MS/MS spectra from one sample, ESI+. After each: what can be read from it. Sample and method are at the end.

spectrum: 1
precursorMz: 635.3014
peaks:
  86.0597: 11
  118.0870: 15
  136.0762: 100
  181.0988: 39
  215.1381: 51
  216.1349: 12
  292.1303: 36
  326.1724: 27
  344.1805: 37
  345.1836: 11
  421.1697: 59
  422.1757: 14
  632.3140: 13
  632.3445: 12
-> C29H43N6O10+; most likely C29H42N6O10 as [M+H]+. No structure assigned. Class: Carboxylic acids and derivatives. A better scan would help confirm this. Estimated probability 0.88. Retention 136 s.
Annotated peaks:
- m/z 344.1805 C15H26N3O6+
- m/z 215.1381 C10H19N2O3+
- m/z 136.0762 C8H10NO+
- m/z 118.0870 C5H12NO2+
- m/z 86.0597 C4H8NO+
Possible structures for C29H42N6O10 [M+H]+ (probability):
- 0.19 CC(C)C(NC(=O)C1CCCN1C(=O)C(CCC(=O)O)NC(=O)C(CCC(N)=O)NC(=O)C(N)Cc1ccc(O)cc1)C(=O)O (in silico)
- 0.81 other

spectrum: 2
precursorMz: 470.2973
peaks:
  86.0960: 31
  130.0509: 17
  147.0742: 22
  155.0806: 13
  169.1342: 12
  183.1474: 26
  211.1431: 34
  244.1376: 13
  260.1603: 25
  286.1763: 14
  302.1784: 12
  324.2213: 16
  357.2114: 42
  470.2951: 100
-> Best ion formula, uncertain: C22H40N5O6+. Estimated probability 0.81. Retention 137 s.
Annotated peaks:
- m/z 470.2951 C22H40N5O6+ precursor
- m/z 357.2114 C16H29N4O5+ loss of C6H11NO
- m/z 324.2213 C12H30N5O5+ loss of C10H10O
- m/z 286.1763 C13H24N3O4+ loss of C9H16N2O2
- m/z 260.1603 C11H22N3O4+
- m/z 211.1431 C11H19N2O2+
- m/z 169.1342 C9H17N2O+
- m/z 155.0806 C7H11N2O2+
- m/z 86.0960 C5H12N+

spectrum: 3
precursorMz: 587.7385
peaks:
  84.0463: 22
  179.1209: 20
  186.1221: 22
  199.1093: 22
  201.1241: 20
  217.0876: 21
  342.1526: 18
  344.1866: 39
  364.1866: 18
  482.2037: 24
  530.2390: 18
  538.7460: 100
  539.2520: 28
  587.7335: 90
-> Unknown. Retention 157 s.

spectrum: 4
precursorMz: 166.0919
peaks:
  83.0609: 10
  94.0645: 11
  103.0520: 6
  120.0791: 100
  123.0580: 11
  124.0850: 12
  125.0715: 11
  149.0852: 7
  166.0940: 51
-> Unassigned. Retention 449 s.

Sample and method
Study organism: Homo sapiens
Acquired on: maXis
Method: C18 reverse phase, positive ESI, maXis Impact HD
Strain: Streptococcus gallolyticus TX20005
Material: culture supernatant
Setting: aerobic
Extract: SPE, 100% methanol elution
Medium: brain heart infusion broth
Study: HMP cultures full set
